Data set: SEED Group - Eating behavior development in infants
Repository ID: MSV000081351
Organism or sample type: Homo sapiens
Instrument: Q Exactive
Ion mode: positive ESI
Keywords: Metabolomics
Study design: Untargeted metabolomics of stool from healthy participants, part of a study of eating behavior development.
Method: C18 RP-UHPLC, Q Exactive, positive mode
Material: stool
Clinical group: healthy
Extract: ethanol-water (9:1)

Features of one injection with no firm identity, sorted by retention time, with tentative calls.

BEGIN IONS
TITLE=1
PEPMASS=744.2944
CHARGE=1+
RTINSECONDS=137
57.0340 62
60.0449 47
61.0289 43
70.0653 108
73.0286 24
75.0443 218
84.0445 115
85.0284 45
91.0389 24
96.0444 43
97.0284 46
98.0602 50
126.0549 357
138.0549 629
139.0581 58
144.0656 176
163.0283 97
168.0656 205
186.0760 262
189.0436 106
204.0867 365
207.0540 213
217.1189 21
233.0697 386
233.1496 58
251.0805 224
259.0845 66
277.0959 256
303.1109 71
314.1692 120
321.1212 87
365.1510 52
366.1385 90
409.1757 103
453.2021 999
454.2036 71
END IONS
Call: Small ions: 168.0656 C8H10NO3+, 144.0656 C6H10NO3+, 138.0549 C7H8NO2+, 126.0549 C6H8NO2+, 98.0602 C5H8NO+, 84.0445 C4H6NO+, 75.0443 C3H7O2+, 70.0653 C4H8N+, 57.0340 C3H5O+.

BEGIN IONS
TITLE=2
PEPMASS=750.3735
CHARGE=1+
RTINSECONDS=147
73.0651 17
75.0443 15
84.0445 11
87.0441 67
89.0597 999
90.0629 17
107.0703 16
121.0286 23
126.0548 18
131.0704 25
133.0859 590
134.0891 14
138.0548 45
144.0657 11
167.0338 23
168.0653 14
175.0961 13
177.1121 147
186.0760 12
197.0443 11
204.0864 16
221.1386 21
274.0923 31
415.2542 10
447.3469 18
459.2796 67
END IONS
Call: Small ions: 89.0597 C4H9O2+, 87.0441 C4H7O2+. Often a marker: 89.0597 (polyethylene glycol unit); isomers are possible. Formula candidates: C31H60NO19+, score 0.32.

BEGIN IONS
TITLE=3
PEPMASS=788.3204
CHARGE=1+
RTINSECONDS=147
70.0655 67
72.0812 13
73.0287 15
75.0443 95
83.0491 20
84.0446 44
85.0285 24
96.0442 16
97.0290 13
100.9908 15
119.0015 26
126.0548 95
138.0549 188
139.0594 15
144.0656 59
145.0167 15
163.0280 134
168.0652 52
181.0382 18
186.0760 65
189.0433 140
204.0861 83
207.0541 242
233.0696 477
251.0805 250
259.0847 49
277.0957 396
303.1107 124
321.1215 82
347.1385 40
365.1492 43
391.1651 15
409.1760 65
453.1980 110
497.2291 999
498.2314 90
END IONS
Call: Small ions: 144.0656 C6H10NO3+, 138.0549 C7H8NO2+, 126.0548 C6H8NO2+, 75.0443 C3H7O2+, 70.0655 C4H8N+.

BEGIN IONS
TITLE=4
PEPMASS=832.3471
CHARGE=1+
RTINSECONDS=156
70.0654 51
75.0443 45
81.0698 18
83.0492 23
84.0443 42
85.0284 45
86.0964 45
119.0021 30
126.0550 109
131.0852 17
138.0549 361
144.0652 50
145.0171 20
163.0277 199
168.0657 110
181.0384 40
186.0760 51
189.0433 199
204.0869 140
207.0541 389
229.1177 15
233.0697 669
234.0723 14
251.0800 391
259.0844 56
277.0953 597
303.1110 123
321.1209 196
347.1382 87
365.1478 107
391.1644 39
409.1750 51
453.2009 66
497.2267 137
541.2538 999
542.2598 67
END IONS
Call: Small ions: 168.0657 C8H10NO3+, 138.0549 C7H8NO2+, 126.0550 C6H8NO2+, 70.0654 C4H8N+.

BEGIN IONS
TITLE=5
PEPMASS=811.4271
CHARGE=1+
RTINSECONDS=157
73.0651 16
87.0441 95 C4H7O2+
89.0597 999
90.0630 16
107.0704 19
117.0909 11
121.0284 38
126.0550 14
131.0702 33
133.0859 669
134.0894 15
138.0550 32
167.0339 38
168.0657 13
175.0965 18
177.1121 195
179.0337 15
197.0446 24
204.0867 15
221.1385 26
274.0916 76 C11H16NO7+
283.1747 18
292.1024 23
447.3464 19
503.3066 82
END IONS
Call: Tentative composition C46H59N4O9+.

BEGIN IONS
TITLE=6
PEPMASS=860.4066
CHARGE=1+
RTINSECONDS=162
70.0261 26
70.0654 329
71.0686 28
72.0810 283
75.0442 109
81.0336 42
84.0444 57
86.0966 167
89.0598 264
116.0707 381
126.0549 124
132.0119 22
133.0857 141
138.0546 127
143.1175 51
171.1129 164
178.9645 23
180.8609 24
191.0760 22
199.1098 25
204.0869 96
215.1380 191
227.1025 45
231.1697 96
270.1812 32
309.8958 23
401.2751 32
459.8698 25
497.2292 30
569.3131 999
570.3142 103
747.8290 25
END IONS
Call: Small ions: 171.1129 C8H15N2O2+, 126.0549 C6H8NO2+, 116.0707 C5H10NO2+, 89.0598 C4H9O2+, 86.0966 C5H12N+, 84.0444 C4H6NO+, 75.0442 C3H7O2+, 72.0810 C4H10N+, 70.0654 C4H8N+. Often a marker: 89.0598 (polyethylene glycol unit), 86.0966 (leucine or isoleucine immonium), 70.0654 (proline immonium); isomers are possible.

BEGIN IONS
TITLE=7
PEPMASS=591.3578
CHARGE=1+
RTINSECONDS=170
70.0655 40
71.0859 19
72.0811 97
73.0650 15
86.0966 29
87.0442 124 C4H7O2+
88.0758 225
88.1121 159
89.0598 999 C4H9O2+
89.1073 77
89.1157 12
90.0550 19
90.0632 22
103.0390 16
107.0703 25
131.0702 25
133.0859 624
134.0895 22
167.0208 18
173.1286 15
175.0967 18
177.1122 153 C8H17O4+
211.0471 39
221.1389 13
237.0625 65
255.0730 25
263.1061 13
271.1312 20
281.0885 56
307.1049 14
325.1161 16
447.3471 24
503.3044 25
545.2471 107
546.2530 14
END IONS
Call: Tentative composition C26H55O14+. This ion alone may not settle the call.

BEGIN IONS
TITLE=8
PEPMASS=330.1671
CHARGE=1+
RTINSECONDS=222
55.0547 9
59.0495 5
60.0812 54 C3H10N+
67.0546 103 C5H7+
70.0655 15 C4H8N+
72.0809 11
81.0701 24 C6H9+
83.0854 14
84.0808 26 C5H10N+
85.0285 70 C4H5O2+
85.0647 8
86.0965 52 C5H12N+
89.0595 13
95.0855 9
98.9749 13
107.0854 11
109.1012 369 C8H13+
110.1044 11
114.0915 16 C6H12NO+
116.0704 20 C5H10NO2+
120.0807 20 C8H10N+
123.1165 11
127.1118 221 C8H15O+
129.1021 11
144.1018 23 C7H14NO2+
145.0491 16 C6H9O4+
215.0889 21
229.1043 9
255.1127 9
270.2064 9
271.1074 8
271.1538 35
287.2004 5
330.1674 999 C17H25NNaO4+ precursor
END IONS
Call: Ion C17H25NNaO4+, likely [M+Na]+ of C17H25NO4; structure open. This ion alone may not settle the call.

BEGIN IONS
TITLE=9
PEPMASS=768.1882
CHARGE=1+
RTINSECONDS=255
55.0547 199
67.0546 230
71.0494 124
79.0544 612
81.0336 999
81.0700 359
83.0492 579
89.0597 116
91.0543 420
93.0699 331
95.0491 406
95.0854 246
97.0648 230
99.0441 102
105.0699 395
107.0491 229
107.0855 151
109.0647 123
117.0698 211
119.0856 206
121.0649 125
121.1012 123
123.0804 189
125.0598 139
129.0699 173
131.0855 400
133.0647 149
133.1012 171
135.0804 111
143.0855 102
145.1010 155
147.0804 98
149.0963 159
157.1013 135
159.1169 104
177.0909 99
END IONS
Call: Small ions: 159.1169 C12H15+, 157.1013 C12H13+, 149.0963 C10H13O+, 145.1010 C11H13+, 143.0855 C11H11+, 135.0804 C9H11O+, 131.0855 C10H11+, 129.0699 C10H9+, 125.0598 C7H9O2+, 123.0804 C8H11O+, 121.1012 C9H13+, 121.0649 C8H9O+, 119.0856 C9H11+, 117.0698 C9H9+, 109.0647 C7H9O+, 107.0855 C8H11+, 107.0491 C7H7O+, 105.0699 C8H9+, 99.0441 C5H7O2+, 97.0648 C6H9O+, 95.0854 C7H11+, 95.0491 C6H7O+, 93.0699 C7H9+, 91.0543 C7H7+, 89.0597 C4H9O2+, 83.0492 C5H7O+, 81.0700 C6H9+, 81.0336 C5H5O+, 79.0544 C6H7+, 71.0494 C4H7O+, 67.0546 C5H7+, 55.0547 C4H7+. Often a marker: 91.0543 (benzyl or tropylium); isomers are possible.

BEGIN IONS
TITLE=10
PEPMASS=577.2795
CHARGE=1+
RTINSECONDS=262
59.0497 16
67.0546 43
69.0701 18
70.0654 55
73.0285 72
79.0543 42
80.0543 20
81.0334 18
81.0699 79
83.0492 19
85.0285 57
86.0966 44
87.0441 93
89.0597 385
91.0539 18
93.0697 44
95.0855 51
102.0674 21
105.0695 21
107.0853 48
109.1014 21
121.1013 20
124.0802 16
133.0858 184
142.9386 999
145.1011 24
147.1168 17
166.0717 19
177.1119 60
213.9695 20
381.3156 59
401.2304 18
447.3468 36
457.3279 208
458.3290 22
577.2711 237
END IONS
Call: Small ions: 95.0855 C7H11+, 89.0597 C4H9O2+, 87.0441 C4H7O2+, 85.0285 C4H5O2+, 81.0699 C6H9+, 73.0285 C3H5O2+, 70.0654 C4H8N+. Often a marker: 89.0597 (polyethylene glycol unit); isomers are possible.

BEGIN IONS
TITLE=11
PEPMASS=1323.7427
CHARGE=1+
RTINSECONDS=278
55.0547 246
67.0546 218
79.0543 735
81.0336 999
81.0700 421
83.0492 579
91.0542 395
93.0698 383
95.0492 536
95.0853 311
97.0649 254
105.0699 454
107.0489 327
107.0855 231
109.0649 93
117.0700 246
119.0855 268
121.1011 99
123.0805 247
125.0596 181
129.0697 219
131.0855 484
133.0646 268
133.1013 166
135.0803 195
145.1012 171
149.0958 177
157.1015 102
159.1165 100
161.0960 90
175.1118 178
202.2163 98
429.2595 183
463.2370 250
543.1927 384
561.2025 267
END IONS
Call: Small ions: 159.1165 C12H15+, 157.1015 C12H13+, 145.1012 C11H13+, 135.0803 C9H11O+, 131.0855 C10H11+, 129.0697 C10H9+, 125.0596 C7H9O2+, 123.0805 C8H11O+, 121.1011 C9H13+, 119.0855 C9H11+, 117.0700 C9H9+, 109.0649 C7H9O+, 107.0855 C8H11+, 105.0699 C8H9+, 97.0649 C6H9O+, 95.0853 C7H11+, 95.0492 C6H7O+, 93.0698 C7H9+, 91.0542 C7H7+, 83.0492 C5H7O+, 81.0700 C6H9+, 81.0336 C5H5O+, 79.0543 C6H7+, 67.0546 C5H7+, 55.0547 C4H7+. Often a marker: 91.0542 (benzyl or tropylium); isomers are possible.

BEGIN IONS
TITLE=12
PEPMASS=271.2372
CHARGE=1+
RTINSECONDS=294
57.0703 12
58.0656 24
71.0857 18
72.0446 13
81.0700 12
85.1011 12
95.0856 22
99.0916 191 C5H11N2+
100.0756 999 C5H10NO+
101.0789 23
117.1022 463 C5H13N2O+
118.1057 12
155.1429 13
211.2169 55 C13H27N2+ (loss of C2H4O2)
212.2009 176 C13H26NO+ (loss of C2H5NO)
213.2038 12
229.2272 18
271.2376 138 C15H31N2O2+ precursor
END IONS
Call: Tentative composition C15H31N2O2+. This ion alone may not settle the call.

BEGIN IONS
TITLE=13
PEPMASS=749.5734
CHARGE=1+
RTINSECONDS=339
55.0548 56 C4H7+
67.0547 76 C5H7+
71.0495 52 C4H7O+
73.0287 47 C3H5O2+
79.0545 159 C6H7+
81.0337 163 C5H5O+
81.0700 132 C6H9+
83.0492 113 C5H7O+
87.0441 129 C4H7O2+
89.0598 259 C4H9O2+
91.0542 91 C7H7+
93.0699 117 C7H9+
95.0492 65 C6H7O+
95.0855 151 C7H11+
97.0651 46 C6H9O+
105.0699 93 C8H9+
107.0852 92 C8H11+
115.0754 55 C6H11O2+
117.0700 59 C9H9+
119.0859 73 C9H11+
121.1012 89 C9H13+
129.0700 62 C10H9+
131.0858 114 C10H11+
133.0856 143
133.1015 76
135.1171 56 C10H15+
145.1014 68 C11H13+
147.1173 59 C11H15+
175.1486 66 C13H19+
339.2695 59 C24H35O+
357.1474 999
357.2791 449 C24H37O2+
358.1501 99
358.2817 120
401.1670 218 C15H29O12+
419.1770 282
END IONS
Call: Tentative composition C36H81N2O13+. This ion alone may not settle the call.

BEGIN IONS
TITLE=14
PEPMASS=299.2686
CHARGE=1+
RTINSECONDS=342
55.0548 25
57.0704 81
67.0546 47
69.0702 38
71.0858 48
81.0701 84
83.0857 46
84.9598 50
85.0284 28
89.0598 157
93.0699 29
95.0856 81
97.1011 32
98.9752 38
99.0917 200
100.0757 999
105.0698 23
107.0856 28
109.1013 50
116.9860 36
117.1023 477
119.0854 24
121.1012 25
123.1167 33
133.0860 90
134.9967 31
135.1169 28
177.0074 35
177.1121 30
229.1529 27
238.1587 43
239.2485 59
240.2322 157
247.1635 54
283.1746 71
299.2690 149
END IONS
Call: Small ions: 117.1023 C5H13N2O+, 109.1013 C8H13+, 100.0757 C5H10NO+, 99.0917 C5H11N2+, 95.0856 C7H11+, 89.0598 C4H9O2+, 81.0701 C6H9+, 57.0704 C4H9+. Often a marker: 89.0598 (polyethylene glycol unit); isomers are possible. Formula candidates: C17H35N2O2+, score 0.36. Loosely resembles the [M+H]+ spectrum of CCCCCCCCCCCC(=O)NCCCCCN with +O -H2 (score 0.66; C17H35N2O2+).

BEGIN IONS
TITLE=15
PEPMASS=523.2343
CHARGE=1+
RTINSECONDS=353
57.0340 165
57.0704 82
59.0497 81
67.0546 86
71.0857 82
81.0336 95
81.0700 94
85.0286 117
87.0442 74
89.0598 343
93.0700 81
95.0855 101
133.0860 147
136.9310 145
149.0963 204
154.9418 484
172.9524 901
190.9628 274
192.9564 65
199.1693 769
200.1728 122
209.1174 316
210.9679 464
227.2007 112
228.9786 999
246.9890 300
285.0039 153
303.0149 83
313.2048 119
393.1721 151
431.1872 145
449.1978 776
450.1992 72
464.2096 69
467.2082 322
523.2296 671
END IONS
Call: Small ions: 149.0963 C10H13O+, 95.0855 C7H11+, 93.0700 C7H9+, 89.0598 C4H9O2+, 87.0442 C4H7O2+, 85.0286 C4H5O2+, 81.0700 C6H9+, 81.0336 C5H5O+, 71.0857 C5H11+, 67.0546 C5H7+, 59.0497 C3H7O+, 57.0704 C4H9+, 57.0340 C3H5O+. Often a marker: 89.0598 (polyethylene glycol unit); isomers are possible.
